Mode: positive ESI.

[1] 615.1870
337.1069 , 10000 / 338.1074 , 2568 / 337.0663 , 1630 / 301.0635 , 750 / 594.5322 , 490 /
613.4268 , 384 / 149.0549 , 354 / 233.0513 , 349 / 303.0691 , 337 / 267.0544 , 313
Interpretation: Unknown. Elutes at 2.4 min.

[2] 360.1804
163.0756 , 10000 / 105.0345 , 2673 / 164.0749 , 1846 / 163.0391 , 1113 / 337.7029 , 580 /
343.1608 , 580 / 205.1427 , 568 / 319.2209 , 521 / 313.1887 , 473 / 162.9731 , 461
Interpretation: [M+NH4]+ of C20H22O5; best candidate, uncertain: Di(propylene glycol) dibenzoate, CC(COCC(C)OC(=O)c1ccccc1)OC(=O)c1ccccc1. Class: Benzene and substituted derivatives. Confidence 0.61. Elutes at 3.2 min.
Peak formulas, by exact mass: 205.1427: C10H21O4+; 163.0756: C10H11O2+; 163.0391: C9H7O3+; 105.0345: C7H5O+
Structure candidates for C20H22O5 [M+NH4]+, most likely first: Di(propylene glycol) dibenzoate, CC(COCC(C)OC(=O)c1ccccc1)OC(=O)c1ccccc1 (0.61); 2-(2-benzoyloxypropoxy)propyl benzoate, CC(COC(=O)c1ccccc1)OCC(C)OC(=O)c1ccccc1 (0.14); 2-(1-benzoyloxypropan-2-yloxy)propyl benzoate, CC(COC(=O)c1ccccc1)OC(C)COC(=O)c1ccccc1 (0.06); 3-(3-benzoyloxypropoxy)propyl benzoate, O=C(OCCCOCCCOC(=O)c1ccccc1)c1ccccc1 (0.04); none of these (0.15)

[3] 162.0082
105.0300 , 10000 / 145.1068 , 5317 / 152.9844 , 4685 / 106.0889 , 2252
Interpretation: Best ion formula, uncertain: C5H5N3NaS+. This ion alone may not settle the call. Much of the strong signal is not assigned to this ion. Elutes at 3.9 min.

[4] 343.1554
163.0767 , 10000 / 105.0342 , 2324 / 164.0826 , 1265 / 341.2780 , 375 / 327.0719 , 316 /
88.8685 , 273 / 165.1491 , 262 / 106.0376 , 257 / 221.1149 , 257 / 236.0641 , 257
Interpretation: [M+H]+ of C20H22O5; best candidate, uncertain: Di(propylene glycol) dibenzoate, CC(COCC(C)OC(=O)c1ccccc1)OC(=O)c1ccccc1. Class: Benzene and substituted derivatives. Confidence 0.60. Elutes at 3.7 min.
Peak formulas, by exact mass: 163.0767: C10H11O2+; 105.0342: C7H5O+
Structure candidates for C20H22O5 [M+H]+, most likely first: Di(propylene glycol) dibenzoate, CC(COCC(C)OC(=O)c1ccccc1)OC(=O)c1ccccc1 (0.60); 2-(2-benzoyloxypropoxy)propyl benzoate, CC(COC(=O)c1ccccc1)OCC(C)OC(=O)c1ccccc1 (0.11); 3-(3-benzoyloxypropoxy)propyl benzoate, O=C(OCCCOCCCOC(=O)c1ccccc1)c1ccccc1 (0.10); 2-(1-benzoyloxypropan-2-yloxy)propyl benzoate, CC(COC(=O)c1ccccc1)OC(C)COC(=O)c1ccccc1 (0.09); none of these (0.10)

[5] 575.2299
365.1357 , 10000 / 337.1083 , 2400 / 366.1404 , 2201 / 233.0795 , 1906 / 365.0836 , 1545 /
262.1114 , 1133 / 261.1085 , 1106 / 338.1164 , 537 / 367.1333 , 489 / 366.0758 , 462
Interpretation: Best ion formula, uncertain: C31H36NaO9+. This scan alone may not settle the call. Confidence 0.60. Elutes at 3.3 min.
Peak formulas, by exact mass: 261.1085: C13H18NaO4+

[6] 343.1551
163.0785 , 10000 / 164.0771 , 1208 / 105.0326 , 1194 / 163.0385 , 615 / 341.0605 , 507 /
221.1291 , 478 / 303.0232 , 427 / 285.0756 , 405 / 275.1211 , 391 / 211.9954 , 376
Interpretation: Best ion formula, uncertain: C20H23O5+. This scan alone may not settle the call. Much of the strong signal is not assigned to this ion. Elutes at 3.1 min.

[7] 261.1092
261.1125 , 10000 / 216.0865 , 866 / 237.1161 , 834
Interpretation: The ion is C13H18NaO4+. This ion alone may not settle the call. Elutes at 3.7 min.

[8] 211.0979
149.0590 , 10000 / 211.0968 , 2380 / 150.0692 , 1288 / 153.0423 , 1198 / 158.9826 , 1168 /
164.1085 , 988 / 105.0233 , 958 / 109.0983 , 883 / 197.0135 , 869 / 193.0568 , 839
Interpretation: Likely 2-(2-Hydroxyethoxy)ethyl benzoate, O=C(OCCOCCO)c1ccccc1 (C11H14O4, [M+H]+). Class: Benzene and substituted derivatives. This scan alone may not settle the call. Confidence 0.75. Elutes at 2.6 min.
Peak formulas, by exact mass: 211.0968: C11H15O4+ precursor; 149.0590: C9H9O2+ (piece *CCOC(=O)c1ccccc1)
Structure candidates for C11H14O4 [M+H]+, most likely first: 2-(2-Hydroxyethoxy)ethyl benzoate, O=C(OCCOCCO)c1ccccc1 (0.75); none of these (0.25)

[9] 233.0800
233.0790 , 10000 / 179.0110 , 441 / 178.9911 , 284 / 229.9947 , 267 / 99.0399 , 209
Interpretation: Best ion formula, uncertain: C11H14NaO4+. This ion alone may not settle the call. Elutes at 4.2 min.

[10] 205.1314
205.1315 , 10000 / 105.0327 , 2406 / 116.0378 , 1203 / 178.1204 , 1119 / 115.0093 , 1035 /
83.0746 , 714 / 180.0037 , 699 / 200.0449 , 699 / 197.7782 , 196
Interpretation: Best ion formula, uncertain: C10H18N2NaO+. This scan alone may not settle the call. Confidence 0.82. Elutes at 3.3 min.
Peak formulas, by exact mass: 205.1315: C10H18N2NaO+ precursor; 178.1204: C9H17NNaO+

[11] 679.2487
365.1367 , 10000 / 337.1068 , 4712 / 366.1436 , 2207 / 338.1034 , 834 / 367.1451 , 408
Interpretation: Formula candidates: C40H39O10+, score 0.15. Elutes at 2.7 min.

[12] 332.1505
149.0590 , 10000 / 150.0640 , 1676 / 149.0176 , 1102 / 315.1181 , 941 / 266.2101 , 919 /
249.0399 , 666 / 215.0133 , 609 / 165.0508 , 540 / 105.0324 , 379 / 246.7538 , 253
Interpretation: Ion C18H22NO5+, likely [M+NH4]+ of C18H18O5; structure open. Confidence 0.74. Elutes at 4.3 min.
Peak formulas, by exact mass: 149.0590: C9H9O2+
Structure candidates for C18H18O5 [M+NH4]+, most likely first: Diethylene glycol dibenzoate, O=C(OCCOCCOC(=O)c1ccccc1)c1ccccc1 (0.39); none of these (0.61)

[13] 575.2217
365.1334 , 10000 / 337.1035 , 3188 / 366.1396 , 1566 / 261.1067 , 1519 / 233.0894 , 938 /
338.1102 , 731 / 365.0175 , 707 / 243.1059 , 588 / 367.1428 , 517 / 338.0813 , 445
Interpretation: Ion C31H36NaO9+, likely [M+Na]+ of C31H36O9; structure open. Confidence 0.74. Elutes at 3.0 min.
Peak formulas, by exact mass: 365.1334: C20H22NaO5+; 261.1067: C13H18NaO4+; 243.1059: C8H19O8+

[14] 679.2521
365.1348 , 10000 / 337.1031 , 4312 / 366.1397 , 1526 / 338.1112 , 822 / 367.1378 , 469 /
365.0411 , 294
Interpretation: Formula candidates: C40H39O10+, score 0.14. Elutes at 3.8 min.

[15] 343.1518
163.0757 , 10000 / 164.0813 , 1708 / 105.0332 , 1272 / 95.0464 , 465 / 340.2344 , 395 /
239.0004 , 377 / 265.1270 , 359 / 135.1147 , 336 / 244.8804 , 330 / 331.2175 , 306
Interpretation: [M+H]+ of C20H22O5; probably Di(propylene glycol) dibenzoate, CC(COCC(C)OC(=O)c1ccccc1)OC(=O)c1ccccc1 or a near isomer. This scan alone may not settle the call. Confidence 0.70. Elutes at 2.6 min.
Peak formulas, by exact mass: 163.0757: C10H11O2+; 105.0332: C7H5O+
Structure candidates for C20H22O5 [M+H]+, most likely first: Di(propylene glycol) dibenzoate, CC(COCC(C)OC(=O)c1ccccc1)OC(=O)c1ccccc1 (0.42); 2-(2-benzoyloxypropoxy)propyl benzoate, CC(COC(=O)c1ccccc1)OCC(C)OC(=O)c1ccccc1 (0.04); none of these (0.54)

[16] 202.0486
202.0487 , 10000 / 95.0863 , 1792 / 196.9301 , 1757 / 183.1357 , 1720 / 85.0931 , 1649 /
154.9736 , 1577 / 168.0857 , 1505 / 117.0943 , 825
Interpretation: Best ion formula, uncertain: C9H9NNaO3+. This ion alone may not settle the call. Elutes at 3.9 min.

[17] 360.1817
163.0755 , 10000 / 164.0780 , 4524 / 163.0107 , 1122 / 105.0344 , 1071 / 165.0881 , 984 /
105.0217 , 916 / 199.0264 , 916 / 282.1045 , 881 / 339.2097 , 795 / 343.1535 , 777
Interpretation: [M+NH4]+ of C20H22O5; probably Di(propylene glycol) dibenzoate, CC(COCC(C)OC(=O)c1ccccc1)OC(=O)c1ccccc1 or a near isomer. Class: Benzene and substituted derivatives. This scan alone may not settle the call. Confidence 0.79. Elutes at 2.6 min.
Peak formulas, by exact mass: 343.1535: C20H23O5+; 163.0755: C10H11O2+; 105.0344: C7H5O+
Structure candidates for C20H22O5 [M+NH4]+, most likely first: Di(propylene glycol) dibenzoate, CC(COCC(C)OC(=O)c1ccccc1)OC(=O)c1ccccc1 (0.46); 2-(2-benzoyloxypropoxy)propyl benzoate, CC(COC(=O)c1ccccc1)OCC(C)OC(=O)c1ccccc1 (0.19); 2-(1-benzoyloxypropan-2-yloxy)propyl benzoate, CC(COC(=O)c1ccccc1)OC(C)COC(=O)c1ccccc1 (0.09); 3-(3-benzoyloxypropoxy)propyl benzoate, O=C(OCCCOCCCOC(=O)c1ccccc1)c1ccccc1 (0.08); none of these (0.18)

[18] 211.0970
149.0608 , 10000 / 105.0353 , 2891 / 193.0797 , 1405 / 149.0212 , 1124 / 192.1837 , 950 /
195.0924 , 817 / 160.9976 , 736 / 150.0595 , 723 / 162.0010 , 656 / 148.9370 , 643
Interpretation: Likely 2-(2-Hydroxyethoxy)ethyl benzoate, O=C(OCCOCCO)c1ccccc1 (C11H14O4, [M+H]+). Class: Benzene and substituted derivatives. This scan alone may not settle the call. Confidence 0.77. Elutes at 3.2 min.
Peak formulas, by exact mass: 149.0608: C9H9O2+ (piece *CCOC(=O)c1ccccc1); 105.0353: C7H5O+ benzoyl
Structure candidates for C11H14O4 [M+H]+, most likely first: 2-(2-Hydroxyethoxy)ethyl benzoate, O=C(OCCOCCO)c1ccccc1 (0.77); none of these (0.23)

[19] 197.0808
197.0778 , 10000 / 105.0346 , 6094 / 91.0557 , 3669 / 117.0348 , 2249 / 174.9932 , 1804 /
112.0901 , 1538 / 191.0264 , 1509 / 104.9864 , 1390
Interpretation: Formula candidates: C10H13O4+, score 0.69. The first would be C10H12O4 as [M+H]+. Under C10H13O4+: fragment formulas: 117.0348 C8H5O+, 105.0346 C7H5O+, 91.0557 C7H7+. Elutes at 3.3 min.

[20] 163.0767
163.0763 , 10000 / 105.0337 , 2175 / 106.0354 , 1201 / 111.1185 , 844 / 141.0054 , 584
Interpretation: The ion is C10H11O2+. This scan alone may not settle the call. Elutes at 4.2 min.

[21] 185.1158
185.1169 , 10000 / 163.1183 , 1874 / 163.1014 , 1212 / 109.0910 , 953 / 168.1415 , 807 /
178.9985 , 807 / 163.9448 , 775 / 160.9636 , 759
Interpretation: The ion is C10H17O3+. This scan alone may not settle the call. Elutes at 2.9 min.

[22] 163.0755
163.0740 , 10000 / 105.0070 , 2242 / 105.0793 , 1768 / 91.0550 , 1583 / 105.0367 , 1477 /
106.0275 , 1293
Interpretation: Best ion formula, uncertain: C10H11O2+. May be an in-source fragment. Elutes at 3.7 min.

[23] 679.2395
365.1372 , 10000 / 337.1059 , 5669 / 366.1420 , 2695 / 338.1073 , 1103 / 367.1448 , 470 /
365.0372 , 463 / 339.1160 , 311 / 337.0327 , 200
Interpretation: Formula candidates: C29H43O18+, score 0.30; C36H39O13+, score 0.15. Elutes at 2.1 min.

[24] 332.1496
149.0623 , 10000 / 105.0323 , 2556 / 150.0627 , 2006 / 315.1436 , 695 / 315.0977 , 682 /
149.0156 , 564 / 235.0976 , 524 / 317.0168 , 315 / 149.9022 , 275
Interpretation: The ion is C18H22NO5+. This scan alone may not settle the call. Much of the strong signal is not assigned to this ion. Elutes at 3.7 min.

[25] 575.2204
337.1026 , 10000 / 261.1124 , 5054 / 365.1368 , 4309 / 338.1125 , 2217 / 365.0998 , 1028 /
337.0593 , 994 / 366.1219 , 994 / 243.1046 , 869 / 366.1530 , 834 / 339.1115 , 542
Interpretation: Best ion formula, uncertain: C31H36NaO9+. Confidence 0.60. Elutes at 4.1 min.
Peak formulas, by exact mass: 337.1026: C18H18NaO5+; 337.0593: C15H13O9+; 243.1046: C8H19O8+

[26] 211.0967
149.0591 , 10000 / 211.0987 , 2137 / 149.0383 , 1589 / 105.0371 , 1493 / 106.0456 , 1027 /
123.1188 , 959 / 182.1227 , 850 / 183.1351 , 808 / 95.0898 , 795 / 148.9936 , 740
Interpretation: [M+H]+ of C11H14O4; best candidate, uncertain: 2-(2-Hydroxyethoxy)ethyl benzoate, O=C(OCCOCCO)c1ccccc1. Confidence 0.66. Elutes at 3.7 min.
Peak formulas, by exact mass: 211.0987: C11H15O4+ precursor; 149.0591: C9H9O2+
Structure candidates for C11H14O4 [M+H]+, most likely first: 2-(2-Hydroxyethoxy)ethyl benzoate, O=C(OCCOCCO)c1ccccc1 (0.66); none of these (0.34)

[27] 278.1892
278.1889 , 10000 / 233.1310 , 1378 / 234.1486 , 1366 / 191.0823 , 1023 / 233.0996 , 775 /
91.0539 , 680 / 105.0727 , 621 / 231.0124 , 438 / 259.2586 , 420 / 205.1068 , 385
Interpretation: The ion is C20H24N+. Elutes at 4.1 min.

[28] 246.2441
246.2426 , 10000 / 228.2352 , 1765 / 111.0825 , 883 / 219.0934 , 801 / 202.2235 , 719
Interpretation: Best ion formula, uncertain: C14H32NO2+. This scan alone may not settle the call. Elutes at 4.0 min.

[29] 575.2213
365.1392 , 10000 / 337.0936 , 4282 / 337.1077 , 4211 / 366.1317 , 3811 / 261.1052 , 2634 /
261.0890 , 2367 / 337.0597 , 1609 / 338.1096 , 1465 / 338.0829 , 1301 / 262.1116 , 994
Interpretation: Ion C31H36NaO9+, likely [M+Na]+ of C31H36O9; structure open. This scan alone may not settle the call. Confidence 0.74. Elutes at 2.2 min.
Peak formulas, by exact mass: 337.0936: C16H17O8+

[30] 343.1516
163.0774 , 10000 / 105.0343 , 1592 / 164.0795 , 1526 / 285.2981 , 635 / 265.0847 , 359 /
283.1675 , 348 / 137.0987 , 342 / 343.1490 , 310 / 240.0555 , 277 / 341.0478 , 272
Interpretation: Best ion formula, uncertain: C20H23O5+. This scan alone may not settle the call. Much of the strong signal is not assigned to this ion. Elutes at 3.6 min.

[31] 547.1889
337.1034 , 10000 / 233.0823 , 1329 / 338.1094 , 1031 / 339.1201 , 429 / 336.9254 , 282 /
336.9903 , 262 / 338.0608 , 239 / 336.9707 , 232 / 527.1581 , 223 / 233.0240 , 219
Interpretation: Formula candidates: C26H31N2O11+, score 0.08. Elutes at 2.6 min.

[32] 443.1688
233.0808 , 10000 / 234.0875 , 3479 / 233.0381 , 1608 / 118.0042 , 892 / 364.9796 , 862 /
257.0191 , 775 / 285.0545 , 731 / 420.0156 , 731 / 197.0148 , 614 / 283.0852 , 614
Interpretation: Best ion formula, uncertain: C22H28NaO8+. This scan alone may not settle the call. Confidence 0.85. Elutes at 3.3 min.

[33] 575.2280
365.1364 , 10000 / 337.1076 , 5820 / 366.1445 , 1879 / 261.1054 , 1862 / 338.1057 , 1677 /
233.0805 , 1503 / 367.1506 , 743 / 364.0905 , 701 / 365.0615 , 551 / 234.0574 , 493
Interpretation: Ion C31H36NaO9+, likely [M+Na]+ of C31H36O9; structure open. Confidence 0.76. Elutes at 2.2 min.

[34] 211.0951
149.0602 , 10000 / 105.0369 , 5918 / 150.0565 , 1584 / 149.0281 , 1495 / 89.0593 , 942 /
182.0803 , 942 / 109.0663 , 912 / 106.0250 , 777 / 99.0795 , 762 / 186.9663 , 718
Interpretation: Likely 2-(2-Hydroxyethoxy)ethyl benzoate, O=C(OCCOCCO)c1ccccc1 (C11H14O4, [M+H]+). Class: Benzene and substituted derivatives. This scan alone may not settle the call. Confidence 0.77. Elutes at 2.6 min.
Peak formulas, by exact mass: 149.0602: C9H9O2+ (piece *CCOC(=O)c1ccccc1); 109.0663: C7H9O+; 99.0795: C6H11O+; 89.0593: C4H9O2+ (piece *CCOCCO)
Structure candidates for C11H14O4 [M+H]+, most likely first: 2-(2-Hydroxyethoxy)ethyl benzoate, O=C(OCCOCCO)c1ccccc1 (0.77); none of these (0.23)

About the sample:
Mass spectrometer: maXis
This injection: run type: blank; method: reverse phase C18, positive ESI, maXis II
Data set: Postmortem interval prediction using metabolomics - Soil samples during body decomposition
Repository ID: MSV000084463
